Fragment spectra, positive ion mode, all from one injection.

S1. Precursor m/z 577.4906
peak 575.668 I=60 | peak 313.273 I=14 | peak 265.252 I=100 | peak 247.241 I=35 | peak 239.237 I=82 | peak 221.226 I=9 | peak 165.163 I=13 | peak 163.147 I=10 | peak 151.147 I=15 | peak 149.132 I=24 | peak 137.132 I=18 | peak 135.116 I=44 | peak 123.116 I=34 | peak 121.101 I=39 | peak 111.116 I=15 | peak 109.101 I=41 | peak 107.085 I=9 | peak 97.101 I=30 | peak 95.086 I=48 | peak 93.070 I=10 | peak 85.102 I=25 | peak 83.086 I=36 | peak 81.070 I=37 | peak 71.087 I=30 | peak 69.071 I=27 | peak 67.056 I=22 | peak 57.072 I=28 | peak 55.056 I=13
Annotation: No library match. No formula scored well. Low-mass fragments fit 111.116 C8H15+, 109.101 C8H13+, 107.085 C8H11+, 97.101 C7H13+, 95.086 C7H11+, 93.070 C7H9+, 85.102 C6H13+, 83.086 C6H11+, 81.070 C6H9+, 71.087 C5H11+, 69.071 C5H9+, 67.056 C5H7+. Eluted at 10.6 min.

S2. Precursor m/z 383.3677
peak 383.368 I=100 <C28H47+ precursor> | peak 301.290 I=3 <C22H37+ loss of C6H10> | peak 287.273 I=2 <C21H35+ loss of C7H12> | peak 273.257 I=3 <C20H33+> | peak 257.226 I=3 <C19H29+> | peak 247.242 I=2 <C18H31+> | peak 243.210 I=4 <C18H27+> | peak 229.194 I=2 <C17H25+> | peak 217.194 I=2 <C16H25+> | peak 215.179 I=3 <C16H23+> | peak 203.179 I=3 <C15H23+> | peak 201.163 I=2 <C15H21+> | peak 189.162 I=3 <C14H21+> | peak 187.147 I=1 <C14H19+> | peak 175.147 I=5 <C13H19+> | peak 163.147 I=2 <C12H19+> | peak 161.132 I=10 <C12H17+> | peak 149.132 I=4 <C11H17+> | peak 147.116 I=11 <C11H15+> | peak 135.116 I=7 <C10H15+> | peak 133.101 I=3 <C10H13+> | peak 123.116 I=2 <C9H15+> | peak 121.101 I=2 <C9H13+> | peak 119.085 I=2 <C9H11+> | peak 109.101 I=3 <C8H13+> | peak 107.085 I=2 <C8H11+> | peak 95.086 I=3 <C7H11+> | peak 81.070 I=3 <C6H9+>
Annotation: The ion is C28H47+. Class: Steroids and steroid derivatives. Estimated probability 1.00. Eluted at 10.8 min.
Candidates, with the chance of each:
  Campesterol, CC(C)C(C)CCC(C)C1CCC2C3CC=C4CC(O)CCC4(C)C3CCC12C as [M+H-H2O]+ (0.30)
  6alpha-hydroxycampestanol, CC(C)C(C)CCC(C)C1CCC2C3CC(O)C4CC(O)CCC4(C)C3CCC12C as [M+H-2H2O]+ (0.04)
  something else (0.66)

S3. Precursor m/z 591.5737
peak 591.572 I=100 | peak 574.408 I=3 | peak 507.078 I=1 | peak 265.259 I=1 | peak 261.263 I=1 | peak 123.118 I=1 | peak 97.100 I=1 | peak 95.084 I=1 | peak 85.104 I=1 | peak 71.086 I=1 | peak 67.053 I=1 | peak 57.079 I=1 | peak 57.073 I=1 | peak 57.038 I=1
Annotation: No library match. No formula scored well. Low-mass fragments fit 123.118 C9H15+, 97.100 C7H13+, 71.086 C5H11+. Eluted at 11.2 min.

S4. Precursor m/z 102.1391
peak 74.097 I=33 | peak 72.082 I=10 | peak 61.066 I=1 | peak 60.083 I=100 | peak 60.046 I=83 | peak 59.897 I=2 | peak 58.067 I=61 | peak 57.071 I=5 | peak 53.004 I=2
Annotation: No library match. No formula scored well. Eluted at 11.4 min.

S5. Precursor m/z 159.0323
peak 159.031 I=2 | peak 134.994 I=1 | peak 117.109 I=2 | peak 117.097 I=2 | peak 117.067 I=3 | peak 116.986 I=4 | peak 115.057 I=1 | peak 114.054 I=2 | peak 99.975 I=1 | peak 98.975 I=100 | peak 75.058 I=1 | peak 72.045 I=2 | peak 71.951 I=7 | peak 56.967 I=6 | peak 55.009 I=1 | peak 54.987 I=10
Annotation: Reads as inorganic or metal-containing ion. Estimated probability 0.80. Eluted at 11.6 min.

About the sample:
Run details: run type: pooled QC; method: QTOF positive mode
Study: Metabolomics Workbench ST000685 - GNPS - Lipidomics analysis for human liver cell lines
